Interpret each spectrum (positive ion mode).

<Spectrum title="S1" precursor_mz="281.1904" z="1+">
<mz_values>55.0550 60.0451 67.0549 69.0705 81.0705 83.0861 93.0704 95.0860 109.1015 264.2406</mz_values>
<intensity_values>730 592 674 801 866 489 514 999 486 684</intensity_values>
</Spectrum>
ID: By mass alone: 109.1015 C8H13+, 95.0860 C7H11+, 93.0704 C7H9+, 83.0861 C6H11+, 81.0705 C6H9+, 69.0705 C5H9+, 67.0549 C5H7+, 60.0451 C2H6NO+, 55.0550 C4H7+. The spectrum may be mixed. Retention time: 7.5 min. CE 40.

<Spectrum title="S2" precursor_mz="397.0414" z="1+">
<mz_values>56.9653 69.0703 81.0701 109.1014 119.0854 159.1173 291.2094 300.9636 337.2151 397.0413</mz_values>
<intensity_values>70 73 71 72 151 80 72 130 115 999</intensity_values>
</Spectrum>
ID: By mass alone: 159.1173 C12H15+, 119.0854 C9H11+, 109.1014 C8H13+, 81.0701 C6H9+, 69.0703 C5H9+. Retention time: 7.5 min. CE 40.

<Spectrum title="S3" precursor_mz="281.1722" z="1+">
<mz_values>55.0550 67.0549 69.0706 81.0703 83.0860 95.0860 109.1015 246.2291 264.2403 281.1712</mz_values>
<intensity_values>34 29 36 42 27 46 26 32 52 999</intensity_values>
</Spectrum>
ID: By mass alone: 109.1015 C8H13+, 95.0860 C7H11+, 83.0860 C6H11+, 81.0703 C6H9+, 69.0706 C5H9+, 67.0549 C5H7+, 55.0550 C4H7+. Retention time: 7.5 min. CE 40.

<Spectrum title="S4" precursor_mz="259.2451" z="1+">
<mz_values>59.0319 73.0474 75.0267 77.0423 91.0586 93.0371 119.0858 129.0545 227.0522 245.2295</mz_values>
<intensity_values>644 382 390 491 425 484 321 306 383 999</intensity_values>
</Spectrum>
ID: No confident match or formula. The spectrum may be mixed. Retention time: 7.5 min. CE 40.

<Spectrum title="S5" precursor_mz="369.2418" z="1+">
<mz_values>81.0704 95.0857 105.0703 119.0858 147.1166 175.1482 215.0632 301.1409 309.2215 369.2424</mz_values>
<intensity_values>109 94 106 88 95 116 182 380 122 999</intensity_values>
<label>"C6H9+" "C7H11+" "C8H9+" "C9H11+" "C11H15+" "C13H19+" "" "" "C22H29O+ loss of C2H4O2" "precursor"</label>
</Spectrum>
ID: Best ion formula, uncertain: C24H33O3+. Estimated probability 0.76. The spectrum may be mixed. Retention time: 7.5 min. CE 40.

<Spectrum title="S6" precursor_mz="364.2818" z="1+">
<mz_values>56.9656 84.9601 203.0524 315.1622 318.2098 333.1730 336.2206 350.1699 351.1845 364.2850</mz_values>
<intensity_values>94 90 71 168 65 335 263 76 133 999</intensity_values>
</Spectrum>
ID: Not annotated. Retention time: 7.5 min. CE 40.

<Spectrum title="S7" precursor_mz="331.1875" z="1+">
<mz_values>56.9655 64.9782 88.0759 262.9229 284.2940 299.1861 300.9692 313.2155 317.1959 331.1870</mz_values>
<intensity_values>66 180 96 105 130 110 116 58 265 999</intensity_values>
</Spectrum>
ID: Best ion formula, uncertain: C18H28NaO4+. This scan alone may not settle the call. Retention time: 7.5 min. CE 40.

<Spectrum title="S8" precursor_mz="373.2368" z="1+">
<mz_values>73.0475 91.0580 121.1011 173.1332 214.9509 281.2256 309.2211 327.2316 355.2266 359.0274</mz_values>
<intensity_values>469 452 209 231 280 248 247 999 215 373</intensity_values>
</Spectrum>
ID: Losses from the precursor: H2O to 355.2266, CH2O2 to 327.2316, CH2O2 + H2O to 309.2211. By mass alone: 173.1332 C13H17+, 121.1011 C9H13+. Retention time: 7.5 min. CE 40.

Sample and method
Species: Triticum aestivum
Acquired on: Thermo Q Exactive HF-X Orbitrap
Material: grain
Extract: 80% methanol
Method: positive polarity, C18
Strain: Zhoumai 22
Sample metadata: cultivar: ZM22; chromatography: Reversed phase; Thermo Hypersil GOLD C18 (100 x 2.1mm, 1.9um)
Project: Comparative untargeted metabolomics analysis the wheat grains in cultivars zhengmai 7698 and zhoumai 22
